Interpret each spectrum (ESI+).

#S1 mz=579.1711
69.034 2
70.066 2
72.081 3
81.034 2
81.039 2
85.029 3
107.050 33 C7H7O+
137.060 5 C8H9O2+
143.070 2
167.070 4 C9H11O3+
283.060 20
284.068 17
295.061 4 C17H11O5+
297.076 5
313.071 65
314.074 5
337.072 12 C19H13O6+
353.102 3
373.206 3
381.098 50 C21H17O7+
382.100 4
399.108 9
400.109 3
417.119 100 C21H21O9+
418.120 20
473.192 5
503.970 3
521.147 3
Result: [M+H]+ of C27H30O14; probably CC1OC(Oc2cc(O)c3c(=O)cc(-c4ccc(O)cc4)oc3c2C2OC(CO)C(O)C(O)C2O)C(O)C(O)C1O or a near isomer. Likely class: Flavonoids. Estimated probability 0.89. RT = 10.1 min

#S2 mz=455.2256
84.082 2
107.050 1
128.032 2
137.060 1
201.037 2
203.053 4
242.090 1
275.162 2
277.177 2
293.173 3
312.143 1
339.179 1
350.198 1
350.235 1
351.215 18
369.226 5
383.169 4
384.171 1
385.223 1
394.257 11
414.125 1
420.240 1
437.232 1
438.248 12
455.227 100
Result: Losses from the precursor: C3H2O3 to 369.226, C6H10O5 to 293.173. Small ions: 84.082 C5H10N+. RT = 10.4 min

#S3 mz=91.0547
65.039 11 C5H5+ (loss of C2H2)
73.085 1
91.055 100 C7H7+ precursor
Result: Tentative composition C7H7+. Estimated probability 0.77. RT = 10.1 min

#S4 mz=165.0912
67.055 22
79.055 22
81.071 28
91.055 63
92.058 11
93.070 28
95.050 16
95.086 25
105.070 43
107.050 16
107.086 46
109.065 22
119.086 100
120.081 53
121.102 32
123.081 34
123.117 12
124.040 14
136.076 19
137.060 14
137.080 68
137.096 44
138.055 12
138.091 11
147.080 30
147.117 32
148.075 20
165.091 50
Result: Losses from the precursor: CO to 137.096, C2H2O to 123.081, CH2O2 to 119.086, C2H4O2 to 105.070. Small ions: 136.076 C8H10NO+, 123.081 C8H11O+, 121.102 C9H13+, 120.081 C8H10N+, 119.086 C9H11+, 109.065 C7H9O+, 107.086 C8H11+, 107.050 C7H7O+, 105.070 C8H9+, 95.086 C7H11+, 95.050 C6H7O+, 93.070 C7H9+, 91.055 C7H7+, 81.071 C6H9+, 79.055 C6H7+, 67.055 C5H7+. Commonly read as 136.076 (tyrosine immonium), 120.081 (phenylalanine immonium), 91.055 (benzyl or tropylium), though other structures fit. RT = 10.1 min

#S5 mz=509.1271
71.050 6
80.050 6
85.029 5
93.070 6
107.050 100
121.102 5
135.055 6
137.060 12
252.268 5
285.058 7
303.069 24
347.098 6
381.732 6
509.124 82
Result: Small ions: 135.055 C7H7N2O+, 121.102 C9H13+, 107.050 C7H7O+, 93.070 C7H9+, 80.050 C5H6N+. RT = 10.3 min

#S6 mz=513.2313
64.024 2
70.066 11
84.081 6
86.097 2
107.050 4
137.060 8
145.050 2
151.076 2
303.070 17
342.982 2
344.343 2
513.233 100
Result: Small ions: 151.076 C9H11O2+, 145.050 C6H9O4+, 137.060 C8H9O2+, 107.050 C7H7O+, 84.081 C5H10N+, 70.066 C4H8N+. Commonly read as 84.081 (lysine or pipecolate immonium), 70.066 (proline immonium), though other structures fit. RT = 10.2 min

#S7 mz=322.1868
69.034 3
69.071 3
81.071 3
87.045 7 C4H7O2+
91.055 3
93.070 3
95.086 3
107.050 100 C7H7O+
108.053 6
109.065 3
110.097 11 C7H12N+
121.065 3
124.076 22 C7H10NO+
137.060 14 C8H9O2+
161.060 10 C10H9O2+
164.071 14 C9H10NO2+
182.081 8
216.113 47
216.138 23
217.117 7
217.139 3
231.082 4
279.116 3
286.181 4
291.101 11
304.192 8
305.175 3
306.133 7
Result: Tentative composition C14H28NO7+. This ion alone may not settle the call. Estimated probability 0.53. RT = 10.3 min

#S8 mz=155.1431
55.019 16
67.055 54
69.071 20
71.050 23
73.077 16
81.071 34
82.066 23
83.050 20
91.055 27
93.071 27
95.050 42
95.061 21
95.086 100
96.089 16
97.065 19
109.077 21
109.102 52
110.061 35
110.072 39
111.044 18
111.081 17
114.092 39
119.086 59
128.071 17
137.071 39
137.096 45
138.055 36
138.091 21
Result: Losses from the precursor: C2H6O to 109.102. Small ions: 111.081 C7H11O+, 109.102 C8H13+, 97.065 C6H9O+, 95.086 C7H11+, 82.066 C5H8N+, 81.071 C6H9+, 71.050 C4H7O+. RT = 10.1 min

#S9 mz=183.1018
67.055 32 C5H7+
69.071 57 C5H9+
79.055 28 C6H7+
81.071 47 C6H9+
83.050 17 C5H7O+
86.061 15
91.055 35 C7H7+ (loss of C3H8O3)
93.071 72 C7H9+ (loss of C3H6O3)
95.050 24 C6H7O+ (loss of C4H8O2)
95.086 54 C7H11+ (loss of C3H4O3)
97.065 24 C6H9O+ (loss of C4H6O2)
97.102 47 C7H13+ (loss of C3H2O3)
98.985 25
100.076 18
107.086 21 C8H11+ (loss of C2H4O3)
109.102 23 C8H13+ (loss of C2H2O3)
111.045 15 C6H7O2+ (loss of C4H8O)
119.086 64 C9H11+ (loss of CH2O2 + H2O)
121.102 100 C9H13+ (loss of CH2O3)
123.045 23 C7H7O2+ (loss of C3H8O)
123.081 24 C8H11O+ (loss of C2H4O2)
137.096 47 C9H13O+ (loss of CH2O2)
138.128 55
139.112 52 C9H15O+ (loss of CO2)
149.096 14
156.139 22
166.086 16
169.050 20
Result: C10H15O3+; most likely C10H14O3 as [M+H]+. No structure assigned. Estimated probability 0.84. RT = 10.1 min

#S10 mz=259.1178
60.045 4
67.055 4 C5H7+
69.034 100 C4H5O+
70.038 5
87.045 11 C4H7O2+
88.040 2
106.050 12
109.102 4 C8H13+
130.051 2
155.071 8 C8H11O3+
166.087 2
213.091 5
215.053 3
227.071 3
241.086 9
244.056 5
Result: Tentative composition C12H19O6+. Estimated probability 0.64. RT = 10.3 min.
Structure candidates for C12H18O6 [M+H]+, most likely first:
CC=CC(=O)OCC(O)C(O)COC(=O)C=CC, p=0.20
C=C(C)C(=O)OCC(O)C(O)COC(=O)C(=C)C, p=0.06
none of these, p=0.74

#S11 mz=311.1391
67.055 9 C5H7+
69.071 11 C5H9+
73.029 66 C3H5O2+
81.071 13 C6H9+
83.050 12 C5H7O+
89.060 21
91.055 10 C7H7+
93.070 13 C7H9+
95.086 12 C7H11+
105.070 9 C8H9+
107.050 100 C7H7O+
107.086 12 C8H11+
121.065 23 C8H9O+
125.096 27 C8H13O+
133.086 10
137.060 17 C8H9O2+
146.060 21 C9H8NO+
188.071 16 C11H10NO2+
219.081 9 C16H11O+ (loss of C2H8N2O2)
239.149 23
251.107 12
252.103 13 C16H14NO2+ (loss of C2H5NO)
267.145 10
275.201 16
293.137 10
293.213 23
294.112 59
295.115 14
Result: Tentative composition C18H19N2O3+. Estimated probability 0.51. RT = 10.2 min.
Structure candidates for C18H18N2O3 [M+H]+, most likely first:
O=C(O)C(Cc1c[nH]c2ccccc12)NCc1ccc(O)cc1, p=0.14
none of these, p=0.86

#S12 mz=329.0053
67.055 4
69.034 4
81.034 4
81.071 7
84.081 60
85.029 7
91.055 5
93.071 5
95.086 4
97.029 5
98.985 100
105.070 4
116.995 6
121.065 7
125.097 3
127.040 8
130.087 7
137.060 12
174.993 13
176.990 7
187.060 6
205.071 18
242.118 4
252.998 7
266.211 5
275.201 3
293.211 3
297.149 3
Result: Small ions: 127.040 C6H7O3+, 121.065 C8H9O+, 97.029 C5H5O2+, 85.029 C4H5O2+, 84.081 C5H10N+, 81.071 C6H9+. Commonly read as 84.081 (lysine or pipecolate immonium), though other structures fit. RT = 10.4 min

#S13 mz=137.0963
55.019 9 C3H3O+ (loss of C6H10)
67.055 50 C5H7+ (loss of C4H6O)
69.034 7 C4H5O+ (loss of C5H8)
79.055 16 C6H7+ (loss of C3H6O)
81.071 34 C6H9+ (loss of C3H4O)
82.066 16
83.050 9 C5H7O+ (loss of C4H6)
91.055 64 C7H7+ (loss of C2H6O)
92.058 9
93.070 58 C7H9+ (loss of C2H4O)
94.042 28 C6H6O+•
94.074 7
95.050 15 C6H7O+ (loss of C3H6)
95.086 45 C7H11+ (loss of C2H2O)
96.045 10
109.065 9 C7H9O+ (loss of C2H4)
109.077 7
109.102 24 C8H13+ (loss of CO)
110.061 23
119.086 38 C9H11+ (loss of H2O)
120.045 7
120.089 8
121.065 10 C8H9O+ (loss of CH4)
122.037 86
122.073 8
123.040 9
123.068 22
137.096 100 C9H13O+ precursor
Result: Ion formula C9H13O+; adduct and structure open. Estimated probability 1.00. RT = 10.1 min

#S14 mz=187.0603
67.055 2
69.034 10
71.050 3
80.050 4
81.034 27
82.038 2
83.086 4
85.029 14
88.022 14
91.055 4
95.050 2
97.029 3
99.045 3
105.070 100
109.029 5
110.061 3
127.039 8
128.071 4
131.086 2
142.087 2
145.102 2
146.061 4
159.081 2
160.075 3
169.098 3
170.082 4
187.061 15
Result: Tentative composition C8H11O5+. RT = 10.2 min

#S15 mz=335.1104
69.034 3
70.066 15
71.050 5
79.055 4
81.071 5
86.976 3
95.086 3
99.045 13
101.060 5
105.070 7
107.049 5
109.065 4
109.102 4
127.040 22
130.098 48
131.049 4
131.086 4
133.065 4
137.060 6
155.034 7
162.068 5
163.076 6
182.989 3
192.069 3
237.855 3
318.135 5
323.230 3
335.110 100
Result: Small ions: 155.034 C7H7O4+, 130.098 C5H12N3O+, 127.040 C6H7O3+, 109.102 C8H13+, 109.065 C7H9O+, 107.049 C7H7O+, 105.070 C8H9+, 101.060 C5H9O2+, 99.045 C5H7O2+, 81.071 C6H9+, 70.066 C4H8N+, 69.034 C4H5O+. Commonly read as 70.066 (proline immonium), though other structures fit. Candidate ion formulas, none certain: C13H15N6O5+ (76% of fragment height). RT = 10.4 min

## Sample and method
Organism: Cyrtopodium glutiniferum
Instrument: Q Exactive Plus
Preparation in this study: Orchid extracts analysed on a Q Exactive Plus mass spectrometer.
Dataset: Cyrtopodium glutiniferum Atlantic Forest
Repository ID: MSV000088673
